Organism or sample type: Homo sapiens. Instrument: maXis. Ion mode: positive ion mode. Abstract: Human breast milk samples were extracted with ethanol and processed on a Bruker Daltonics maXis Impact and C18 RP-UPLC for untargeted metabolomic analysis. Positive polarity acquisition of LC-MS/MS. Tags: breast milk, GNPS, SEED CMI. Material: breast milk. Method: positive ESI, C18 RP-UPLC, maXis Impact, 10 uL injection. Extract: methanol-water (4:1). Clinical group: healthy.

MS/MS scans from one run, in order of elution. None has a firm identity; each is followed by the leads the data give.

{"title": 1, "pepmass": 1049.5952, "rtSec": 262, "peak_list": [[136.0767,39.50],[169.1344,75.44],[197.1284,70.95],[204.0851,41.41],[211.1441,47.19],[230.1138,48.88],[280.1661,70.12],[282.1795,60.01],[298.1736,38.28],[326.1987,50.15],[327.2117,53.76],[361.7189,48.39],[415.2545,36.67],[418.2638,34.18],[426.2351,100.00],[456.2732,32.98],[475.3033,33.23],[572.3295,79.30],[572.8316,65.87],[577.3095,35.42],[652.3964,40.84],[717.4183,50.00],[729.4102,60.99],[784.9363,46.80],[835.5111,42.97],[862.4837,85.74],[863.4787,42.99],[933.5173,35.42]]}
Fragments with one fitting formula: 169.1344 C9H17N2O+, 136.0767 C8H10NO+. Commonly read as 136.0767 (tyrosine immonium), though other structures fit.

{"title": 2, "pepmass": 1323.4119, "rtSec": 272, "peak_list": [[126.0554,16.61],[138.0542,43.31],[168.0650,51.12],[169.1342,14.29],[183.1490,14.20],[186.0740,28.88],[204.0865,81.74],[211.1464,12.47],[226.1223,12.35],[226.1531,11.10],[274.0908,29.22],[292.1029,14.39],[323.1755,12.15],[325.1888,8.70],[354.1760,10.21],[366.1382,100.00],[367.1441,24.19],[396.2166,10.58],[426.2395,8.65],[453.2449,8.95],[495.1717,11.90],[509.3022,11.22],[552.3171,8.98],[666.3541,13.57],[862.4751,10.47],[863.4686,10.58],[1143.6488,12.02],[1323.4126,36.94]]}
Fragments with one fitting formula: 169.1342 C9H17N2O+, 126.0554 C6H8NO2+.

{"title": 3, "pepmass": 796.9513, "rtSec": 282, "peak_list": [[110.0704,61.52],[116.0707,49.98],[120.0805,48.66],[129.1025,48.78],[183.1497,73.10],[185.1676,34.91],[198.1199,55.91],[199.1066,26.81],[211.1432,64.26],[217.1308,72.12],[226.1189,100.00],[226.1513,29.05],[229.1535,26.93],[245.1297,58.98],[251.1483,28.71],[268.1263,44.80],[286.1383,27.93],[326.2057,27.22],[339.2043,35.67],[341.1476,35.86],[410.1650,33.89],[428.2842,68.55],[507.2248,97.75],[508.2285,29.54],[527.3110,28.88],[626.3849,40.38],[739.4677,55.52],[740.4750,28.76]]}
Fragments with one fitting formula: 129.1025 C6H13N2O+, 120.0805 C8H10N+, 116.0707 C5H10NO2+. Commonly read as 120.0805 (phenylalanine immonium), though other structures fit.

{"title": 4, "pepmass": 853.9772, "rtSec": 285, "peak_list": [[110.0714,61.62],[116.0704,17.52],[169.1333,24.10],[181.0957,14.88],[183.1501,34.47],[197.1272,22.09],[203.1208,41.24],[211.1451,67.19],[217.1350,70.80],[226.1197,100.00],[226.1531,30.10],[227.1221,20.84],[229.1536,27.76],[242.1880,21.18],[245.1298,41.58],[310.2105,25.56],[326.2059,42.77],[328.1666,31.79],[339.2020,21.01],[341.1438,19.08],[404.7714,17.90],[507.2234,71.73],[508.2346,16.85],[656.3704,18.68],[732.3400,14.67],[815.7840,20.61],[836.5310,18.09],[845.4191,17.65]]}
Fragments with one fitting formula: 116.0704 C5H10NO2+, 110.0714 C5H8N3+. Commonly read as 110.0714 (histidine immonium), though other structures fit.

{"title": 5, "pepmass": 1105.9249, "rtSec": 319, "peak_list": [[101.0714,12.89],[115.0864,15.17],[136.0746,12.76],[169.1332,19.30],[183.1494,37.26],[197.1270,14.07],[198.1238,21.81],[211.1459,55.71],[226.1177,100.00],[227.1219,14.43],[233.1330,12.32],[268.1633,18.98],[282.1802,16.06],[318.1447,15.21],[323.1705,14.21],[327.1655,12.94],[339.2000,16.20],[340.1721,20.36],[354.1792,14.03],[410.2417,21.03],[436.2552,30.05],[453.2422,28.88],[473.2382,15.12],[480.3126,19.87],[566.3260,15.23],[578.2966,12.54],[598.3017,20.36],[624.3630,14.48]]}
Fragments with one fitting formula: 115.0864 C5H11N2O+, 101.0714 C4H9N2O+.

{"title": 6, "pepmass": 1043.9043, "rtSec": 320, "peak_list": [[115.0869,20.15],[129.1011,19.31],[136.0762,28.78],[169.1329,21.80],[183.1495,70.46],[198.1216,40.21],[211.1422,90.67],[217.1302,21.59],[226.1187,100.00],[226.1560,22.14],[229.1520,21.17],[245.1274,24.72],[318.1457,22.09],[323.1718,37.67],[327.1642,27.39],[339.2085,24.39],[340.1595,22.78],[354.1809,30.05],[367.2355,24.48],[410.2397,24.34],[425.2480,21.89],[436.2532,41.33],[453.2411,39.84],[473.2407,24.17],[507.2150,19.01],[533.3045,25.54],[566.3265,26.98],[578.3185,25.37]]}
Fragments with one fitting formula: 136.0762 C8H10NO+, 115.0869 C5H11N2O+. Commonly read as 136.0762 (tyrosine immonium), though other structures fit.

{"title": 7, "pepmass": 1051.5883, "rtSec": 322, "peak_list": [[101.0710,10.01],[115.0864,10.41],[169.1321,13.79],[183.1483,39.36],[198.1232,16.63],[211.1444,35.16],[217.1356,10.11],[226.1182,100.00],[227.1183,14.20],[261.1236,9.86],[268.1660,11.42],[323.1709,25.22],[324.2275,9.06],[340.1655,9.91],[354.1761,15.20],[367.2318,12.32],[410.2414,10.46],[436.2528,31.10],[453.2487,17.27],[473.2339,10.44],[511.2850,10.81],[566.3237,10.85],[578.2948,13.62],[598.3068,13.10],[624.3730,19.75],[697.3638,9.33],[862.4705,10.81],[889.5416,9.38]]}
Fragments with one fitting formula: 115.0864 C5H11N2O+, 101.0710 C4H9N2O+.

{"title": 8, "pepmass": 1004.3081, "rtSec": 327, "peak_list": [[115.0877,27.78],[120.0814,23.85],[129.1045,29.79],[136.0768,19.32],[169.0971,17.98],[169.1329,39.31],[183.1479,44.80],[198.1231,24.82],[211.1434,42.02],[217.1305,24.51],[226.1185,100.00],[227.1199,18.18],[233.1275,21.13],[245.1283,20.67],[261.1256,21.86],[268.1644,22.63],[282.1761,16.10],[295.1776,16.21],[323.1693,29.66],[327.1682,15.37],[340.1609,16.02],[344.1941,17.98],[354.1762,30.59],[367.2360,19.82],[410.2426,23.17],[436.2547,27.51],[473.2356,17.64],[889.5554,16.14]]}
Fragments with one fitting formula: 136.0768 C8H10NO+, 120.0814 C8H10N+, 115.0877 C5H11N2O+. Commonly read as 136.0768 (tyrosine immonium), 120.0814 (phenylalanine immonium), though other structures fit.
